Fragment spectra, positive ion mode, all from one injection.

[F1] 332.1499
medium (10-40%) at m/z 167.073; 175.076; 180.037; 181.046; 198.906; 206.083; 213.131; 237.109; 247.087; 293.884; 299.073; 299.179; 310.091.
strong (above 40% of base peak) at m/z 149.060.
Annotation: Ion formula probably C18H22NO5+. Some main peaks are unassigned, so the spectrum may be mixed. RT = 2.7 min

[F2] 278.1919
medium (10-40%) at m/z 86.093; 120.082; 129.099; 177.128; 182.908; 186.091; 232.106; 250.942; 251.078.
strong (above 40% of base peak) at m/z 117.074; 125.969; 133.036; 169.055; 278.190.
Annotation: Ion formula probably C20H24N+. This scan alone may not settle the call. Some main peaks are unassigned, so the spectrum may be mixed. RT = 2.7 min

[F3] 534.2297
medium (10-40%) at m/z 161.055; 241.087 [C15H13O3+]; 315.120 [C18H19O5+]; 323.147 [C17H23O6+]; 332.980; 481.178.
strong (above 40% of base peak) at m/z 137.060 [C8H9O2+]; 179.069 [C10H11O3+]; 188.111; 196.154; 271.095 [C16H15O4+]; 321.111; 413.833; 481.209 [C24H33O10+].
Annotation: Ion formula probably C27H36NO10+. This spectrum alone may not be enough to confirm it. RT = 2.7 min

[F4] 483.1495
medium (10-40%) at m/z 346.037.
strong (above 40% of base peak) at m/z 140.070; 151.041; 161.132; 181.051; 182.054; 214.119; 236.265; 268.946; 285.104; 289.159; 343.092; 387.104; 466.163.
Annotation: Ion formula C22H27O12+; adduct and structure open. This scan alone may not settle the call. Some main peaks are unassigned, so the spectrum may be mixed. RT = 3.0 min

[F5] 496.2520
medium (10-40%) at m/z 158.121; 173.096 [C12H13O+]; 181.055; 235.093; 377.094; 476.165.
strong (above 40% of base peak) at m/z 107.049 [C7H7O+]; 133.064 [C9H9O+]; 161.094 [C11H13O+]; 187.111 [C13H15O+]; 281.152; 299.158; 317.177; 443.207 [C25H31O7+].
Annotation: Ion formula probably C25H38NO9+. This scan alone may not settle the call. RT = 3.3 min

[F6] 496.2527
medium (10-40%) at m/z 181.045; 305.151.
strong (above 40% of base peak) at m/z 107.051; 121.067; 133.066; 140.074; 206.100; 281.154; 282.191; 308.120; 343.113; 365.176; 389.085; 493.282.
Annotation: Ion formula probably C25H38NO9+. This scan alone may not settle the call. Some main peaks are unassigned, so the spectrum may be mixed. RT = 3.3 min

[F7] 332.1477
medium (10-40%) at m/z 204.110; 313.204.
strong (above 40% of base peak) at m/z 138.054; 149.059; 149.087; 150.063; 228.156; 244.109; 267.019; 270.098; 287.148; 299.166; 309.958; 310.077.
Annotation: Ion formula probably C18H22NO5+. This scan alone may not settle the call. Some main peaks are unassigned, so the spectrum may be mixed. RT = 3.3 min

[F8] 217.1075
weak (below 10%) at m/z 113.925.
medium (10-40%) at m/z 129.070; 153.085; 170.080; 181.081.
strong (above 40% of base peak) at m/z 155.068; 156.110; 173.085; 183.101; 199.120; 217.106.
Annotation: Ion formula probably C10H17O5+. May be an in-source fragment. Some main peaks are unassigned, so the spectrum may be mixed. RT = 3.5 min

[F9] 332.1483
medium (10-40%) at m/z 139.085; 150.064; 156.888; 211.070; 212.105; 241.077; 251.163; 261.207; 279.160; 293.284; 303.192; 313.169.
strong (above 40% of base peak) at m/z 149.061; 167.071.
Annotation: Ion formula probably C18H22NO5+. This scan alone may not settle the call. Some main peaks are unassigned, so the spectrum may be mixed. RT = 3.6 min

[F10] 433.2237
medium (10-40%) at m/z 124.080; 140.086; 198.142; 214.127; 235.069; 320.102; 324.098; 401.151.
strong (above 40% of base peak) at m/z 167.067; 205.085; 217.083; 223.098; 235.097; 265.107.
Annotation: Ion formula probably C24H33O7+. This scan alone may not settle the call. Some main peaks are unassigned, so the spectrum may be mixed. RT = 3.8 min

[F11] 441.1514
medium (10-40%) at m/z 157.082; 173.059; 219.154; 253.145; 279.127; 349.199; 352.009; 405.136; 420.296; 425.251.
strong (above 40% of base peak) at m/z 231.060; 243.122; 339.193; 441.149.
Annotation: Ion formula probably C22H26NaO8+. This ion alone may not settle the call. Some main peaks are unassigned, so the spectrum may be mixed. RT = 3.8 min

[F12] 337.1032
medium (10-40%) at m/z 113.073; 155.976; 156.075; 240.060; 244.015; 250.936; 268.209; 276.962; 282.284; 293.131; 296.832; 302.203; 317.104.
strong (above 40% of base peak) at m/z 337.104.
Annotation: Ion formula probably C18H18NaO5+. This ion alone may not settle the call. Some main peaks are unassigned, so the spectrum may be mixed. RT = 3.8 min

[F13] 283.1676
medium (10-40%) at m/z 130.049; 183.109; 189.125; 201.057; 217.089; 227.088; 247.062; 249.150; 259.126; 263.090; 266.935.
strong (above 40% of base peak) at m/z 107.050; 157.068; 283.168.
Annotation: Ion formula probably C19H23O2+. This scan alone may not settle the call. Some main peaks are unassigned, so the spectrum may be mixed. RT = 3.8 min

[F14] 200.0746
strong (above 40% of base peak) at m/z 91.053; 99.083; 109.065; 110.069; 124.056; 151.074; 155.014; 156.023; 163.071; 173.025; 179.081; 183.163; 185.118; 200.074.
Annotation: Ion formula probably C9H14NO2S+. Some main peaks are unassigned, so the spectrum may be mixed. RT = 3.9 min

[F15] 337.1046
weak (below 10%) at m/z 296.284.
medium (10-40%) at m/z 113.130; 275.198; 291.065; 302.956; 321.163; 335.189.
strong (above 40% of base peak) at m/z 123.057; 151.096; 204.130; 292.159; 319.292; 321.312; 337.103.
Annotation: Ion formula probably C18H18NaO5+. This ion alone may not settle the call. Some main peaks are unassigned, so the spectrum may be mixed. RT = 4.0 min

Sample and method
Organism or sample type: Homo sapiens
Acquired on: maXis
Material: skin swab, Armpit
Clinical group: healthy
Treatment: personal products resumed
Method: C18 positive ESI, maXis Q-TOF
Time: week 8
Dataset: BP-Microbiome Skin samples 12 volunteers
